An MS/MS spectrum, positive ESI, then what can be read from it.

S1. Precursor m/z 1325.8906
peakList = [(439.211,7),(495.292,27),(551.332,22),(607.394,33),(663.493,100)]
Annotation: Ion formula C84H127O8P2+; adduct and structure open. This ion alone may not settle the call. Some main peaks are unassigned, so the spectrum may be mixed. It comes off at 58.9 min.

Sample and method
Sample origin: Homo sapiens
Mass spectrometer: LTQ Orbitrap Velos
Study design: Human Calu-3 2B4 lung cells were mock-treated or infected with MERS-CoV variants (icMERS, RFP-reporter, and deletion mutants delta16, delta35, delta4b) and sampled over a time course. Lipid extracts were analysed to study the host lipidome response to infection.
Sample: material: Calu-3 2B4 cells; time: 3 hours; treatment: mock infection; method: lipidomics, positive mode
Data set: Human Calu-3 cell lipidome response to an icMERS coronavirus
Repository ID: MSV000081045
